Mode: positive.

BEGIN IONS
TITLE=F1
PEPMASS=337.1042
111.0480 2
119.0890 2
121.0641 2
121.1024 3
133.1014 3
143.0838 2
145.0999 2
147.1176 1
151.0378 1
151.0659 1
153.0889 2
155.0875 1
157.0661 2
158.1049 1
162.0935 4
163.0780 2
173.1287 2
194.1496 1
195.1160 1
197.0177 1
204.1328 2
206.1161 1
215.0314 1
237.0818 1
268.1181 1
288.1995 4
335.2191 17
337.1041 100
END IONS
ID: Best ion formula, uncertain: C18H18NaO5+. A better scan would help confirm this. RT = 5.6 min

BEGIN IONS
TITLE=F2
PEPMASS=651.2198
107.0885 9
109.0988 8
119.0827 10
149.1301 10
155.1051 10
157.1033 6
179.1049 6 C9H16NaO2+
184.0687 9
192.0864 13
192.1086 6
194.1132 9
201.1544 6
213.1220 7
235.0896 6
251.1231 8
293.2201 7
295.1265 6
309.2144 6
333.2003 12
334.2095 10
335.2195 16
337.1044 100 C18H18NaO5+
337.2311 13
338.1054 23
338.2373 6
429.2211 6 C32H29O+
648.4106 8
649.3834 11
END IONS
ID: [2M+Na]+ of C18H18O5, probably Diethylene glycol dibenzoate, O=C(OCCOCCOC(=O)c1ccccc1)c1ccccc1. Another ion of the same compound would help confirm this. Estimated probability 0.72. RT = 5.6 min

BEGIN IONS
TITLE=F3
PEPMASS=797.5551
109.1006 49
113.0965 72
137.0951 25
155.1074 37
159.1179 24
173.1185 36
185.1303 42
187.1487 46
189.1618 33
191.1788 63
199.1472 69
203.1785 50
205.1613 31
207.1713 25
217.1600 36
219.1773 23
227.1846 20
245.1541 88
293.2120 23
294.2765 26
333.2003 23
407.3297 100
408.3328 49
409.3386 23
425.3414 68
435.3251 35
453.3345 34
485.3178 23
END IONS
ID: Small ions: 155.1074 C9H15O2+, 113.0965 C7H13O+, 109.1006 C8H13+. No confident formula. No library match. RT = 5.7 min

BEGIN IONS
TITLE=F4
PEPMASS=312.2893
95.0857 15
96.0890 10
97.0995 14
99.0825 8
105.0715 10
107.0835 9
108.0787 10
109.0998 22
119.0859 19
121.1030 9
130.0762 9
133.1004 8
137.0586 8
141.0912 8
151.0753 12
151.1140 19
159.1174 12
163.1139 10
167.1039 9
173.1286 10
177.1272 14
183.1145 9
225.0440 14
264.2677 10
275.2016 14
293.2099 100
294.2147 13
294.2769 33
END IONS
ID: Best ion formula, uncertain: C19H38NO2+. Much of the strong signal is not assigned to this ion. RT = 5.7 min

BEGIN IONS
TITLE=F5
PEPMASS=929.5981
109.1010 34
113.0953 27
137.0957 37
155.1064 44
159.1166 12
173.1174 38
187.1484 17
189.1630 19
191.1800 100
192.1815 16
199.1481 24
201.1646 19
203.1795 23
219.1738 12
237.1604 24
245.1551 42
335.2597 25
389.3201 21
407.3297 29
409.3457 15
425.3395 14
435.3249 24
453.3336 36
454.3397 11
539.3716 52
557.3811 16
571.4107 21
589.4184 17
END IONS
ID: Small ions: 173.1174 C9H17O3+, 159.1166 C12H15+, 109.1010 C8H13+. No confident formula. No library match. RT = 5.7 min

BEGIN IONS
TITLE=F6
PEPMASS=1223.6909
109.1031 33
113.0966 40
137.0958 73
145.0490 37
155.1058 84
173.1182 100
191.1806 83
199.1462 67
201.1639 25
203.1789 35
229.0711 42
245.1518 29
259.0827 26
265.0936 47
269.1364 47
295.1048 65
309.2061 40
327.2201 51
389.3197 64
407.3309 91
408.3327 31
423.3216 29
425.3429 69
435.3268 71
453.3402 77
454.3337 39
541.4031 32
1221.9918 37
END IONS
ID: Small ions: 113.0966 C7H13O+. No confident formula. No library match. RT = 5.8 min

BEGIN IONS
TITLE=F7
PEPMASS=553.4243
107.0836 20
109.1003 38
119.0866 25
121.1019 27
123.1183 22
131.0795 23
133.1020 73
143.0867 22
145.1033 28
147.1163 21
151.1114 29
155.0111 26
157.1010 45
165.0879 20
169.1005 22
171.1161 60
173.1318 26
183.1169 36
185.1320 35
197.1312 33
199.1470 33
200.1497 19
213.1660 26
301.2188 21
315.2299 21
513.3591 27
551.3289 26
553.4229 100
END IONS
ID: Best ion formula, uncertain: C36H57O4+. RT = 5.8 min

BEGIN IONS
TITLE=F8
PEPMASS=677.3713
181.1181 3
195.1006 3
205.0881 3
209.1164 8 C12H17O3+
293.2102 3
333.2079 7
334.2064 3
365.1427 4
365.2295 82 C19H34NaO5+
366.2338 26
367.2348 4
515.3180 16 C25H48NaO9+
675.4031 3
675.4581 2
677.3699 100 C31H58NaO14+ precursor
END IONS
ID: Best ion formula, uncertain: C31H58NaO14+. A better scan would help confirm this. Estimated probability 0.75. RT = 5.8 min

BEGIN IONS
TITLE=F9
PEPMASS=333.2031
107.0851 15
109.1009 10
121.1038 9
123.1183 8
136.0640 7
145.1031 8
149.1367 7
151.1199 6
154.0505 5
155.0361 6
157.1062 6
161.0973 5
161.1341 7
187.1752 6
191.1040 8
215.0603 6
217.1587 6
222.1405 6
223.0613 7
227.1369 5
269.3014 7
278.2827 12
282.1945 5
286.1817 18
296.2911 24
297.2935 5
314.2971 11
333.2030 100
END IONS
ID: The ion is C18H30NaO4+. Another ion of the same compound would help confirm this. RT = 5.8 min

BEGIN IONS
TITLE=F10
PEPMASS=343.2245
95.0886 2
97.9890 2
101.0627 2
107.0828 3
109.1043 4
121.1012 5
122.1015 2
123.1158 2 C9H15+
135.0812 3 C9H11O+
136.0588 2
140.1129 2
157.1037 2
161.0944 3 C9H14NaO+
161.1308 2
163.1146 2
173.1118 2
173.1322 2 C13H17+
175.1114 5 C12H15O+
183.1490 2
189.1664 3
198.0585 2
241.1997 3
268.1248 2
271.1338 2
271.2052 16 C19H27O+
274.1716 2
299.2346 3 C19H32NaO+
343.2224 100 C20H32NaO3+ precursor
END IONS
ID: Best ion formula, uncertain: C20H32NaO3+. Estimated probability 0.64. RT = 6.0 min

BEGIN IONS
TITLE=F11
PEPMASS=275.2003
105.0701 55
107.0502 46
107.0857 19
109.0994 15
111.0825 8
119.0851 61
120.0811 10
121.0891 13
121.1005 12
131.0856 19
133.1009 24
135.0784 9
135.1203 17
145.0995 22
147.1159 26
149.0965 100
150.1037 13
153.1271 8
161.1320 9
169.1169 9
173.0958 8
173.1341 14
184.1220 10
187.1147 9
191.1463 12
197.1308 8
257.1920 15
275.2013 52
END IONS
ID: Ranked ion formulas (unconfirmed): C18H27O2+, score 0.90. If C18H27O2+: fragments: 173.0958 C12H13O+, 161.1320 C12H17+, 153.1271 C10H17O+, 149.0965 C10H13O+, 147.1159 C11H15+, 131.0856 C10H11+, 119.0851 C9H11+, 107.0857 C8H11+, 105.0701 C8H9+. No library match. RT = 6.0 min

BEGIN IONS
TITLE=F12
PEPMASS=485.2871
95.0865 4
109.1006 4 C8H13+
239.2352 6
257.2479 10 C16H33O2+
275.2546 3
313.2728 100 C19H37O3+
314.2767 20
END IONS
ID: Probably LPG 16:0, C22H45O9P, as [M+H]+. A better scan would help confirm this. Estimated probability 0.70. RT = 6.0 min

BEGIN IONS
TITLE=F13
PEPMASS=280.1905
95.0859 29 C7H11+
97.0658 6
105.0738 6
107.0853 16 C8H11+
109.1027 24
117.0736 7
121.1054 7
123.1181 11
130.0677 8
133.1012 7
135.1188 16
137.0906 7
137.1346 18
147.1115 6
149.1319 17 C11H17+
150.0843 9
160.0873 6
160.1202 6
165.1267 6 C11H17O+
183.0886 6
195.0877 12
209.1498 7
219.0596 9
224.1289 100 C12H18NO3+
225.1287 11
225.1562 6
243.2085 8
280.1905 51 C16H26NO3+ precursor
END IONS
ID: C16H26NO3+; most likely C16H25NO3 as [M+H]+. No structure assigned. Estimated probability 0.71. RT = 6.0 min

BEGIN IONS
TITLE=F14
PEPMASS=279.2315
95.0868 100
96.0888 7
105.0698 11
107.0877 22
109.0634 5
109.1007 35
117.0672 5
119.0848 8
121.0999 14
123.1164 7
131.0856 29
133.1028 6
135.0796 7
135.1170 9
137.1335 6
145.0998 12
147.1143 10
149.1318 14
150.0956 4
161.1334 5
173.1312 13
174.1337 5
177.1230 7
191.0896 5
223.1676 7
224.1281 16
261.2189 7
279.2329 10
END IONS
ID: The ion is C18H31O2+. A better scan would help confirm this. RT = 6.0 min

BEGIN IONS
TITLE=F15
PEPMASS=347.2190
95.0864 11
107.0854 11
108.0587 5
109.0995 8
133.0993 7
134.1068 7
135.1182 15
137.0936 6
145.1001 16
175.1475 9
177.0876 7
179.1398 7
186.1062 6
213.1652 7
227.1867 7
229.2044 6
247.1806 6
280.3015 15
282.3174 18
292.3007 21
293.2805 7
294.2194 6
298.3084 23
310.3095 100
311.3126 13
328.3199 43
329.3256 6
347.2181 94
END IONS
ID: Best ion formula, uncertain: C19H32NaO4+. Another ion of the same compound would help confirm this. Much of the strong signal is not assigned to this ion. RT = 6.0 min

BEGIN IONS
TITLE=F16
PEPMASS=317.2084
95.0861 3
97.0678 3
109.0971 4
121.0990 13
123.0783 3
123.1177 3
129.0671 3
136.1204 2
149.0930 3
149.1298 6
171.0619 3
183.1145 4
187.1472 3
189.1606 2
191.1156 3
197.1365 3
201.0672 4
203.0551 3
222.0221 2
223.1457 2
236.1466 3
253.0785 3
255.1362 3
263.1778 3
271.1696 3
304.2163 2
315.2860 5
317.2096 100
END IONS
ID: Best ion formula, uncertain: C18H30NaO3+. RT = 6.2 min

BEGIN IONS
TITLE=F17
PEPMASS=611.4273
317.2079 100 C18H30NaO3+
318.2119 17
609.2699 10
END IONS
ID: Best ion formula, uncertain: C36H60NaO6+. Estimated probability 0.72. RT = 6.2 min

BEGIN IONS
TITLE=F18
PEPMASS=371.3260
95.0870 10
96.0787 8
97.0650 23 C6H9O+
105.0671 10
107.0891 6
109.1026 8
111.0488 6
111.1179 6
119.0828 8
121.1025 7
123.1175 11 C9H15+
125.1325 8 C9H17+
133.0646 9 C9H9O+
139.1138 7
149.1324 15 C11H17+
165.1226 6 C6H17N2O3+
209.1340 6
268.2992 100 C18H38N+
269.3067 17
275.2815 11
292.2975 39
293.3028 11
295.2572 6
310.3109 36 C20H40NO+
311.3111 25
353.3270 6
369.2005 9
371.3277 20 C21H43N2O3+ precursor
END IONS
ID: Best ion formula, uncertain: C21H43N2O3+. Estimated probability 0.82. RT = 6.2 min

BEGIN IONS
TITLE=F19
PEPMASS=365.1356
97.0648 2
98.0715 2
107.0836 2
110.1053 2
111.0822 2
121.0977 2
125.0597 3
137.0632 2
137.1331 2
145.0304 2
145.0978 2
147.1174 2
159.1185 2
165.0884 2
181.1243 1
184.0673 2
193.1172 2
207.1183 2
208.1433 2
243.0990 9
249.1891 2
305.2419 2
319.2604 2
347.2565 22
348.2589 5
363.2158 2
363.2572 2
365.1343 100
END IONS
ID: Best ion formula, uncertain: C20H22NaO5+. RT = 6.2 min

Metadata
Sample origin: Atta texana
Instrument: maXis
Sample: setting: fungus garden layer A; extract: dichloromethane-methanol (2:1); method: C18 reversed phase LC, maXis Q-TOF, ESI positive; material: fungus garden
Data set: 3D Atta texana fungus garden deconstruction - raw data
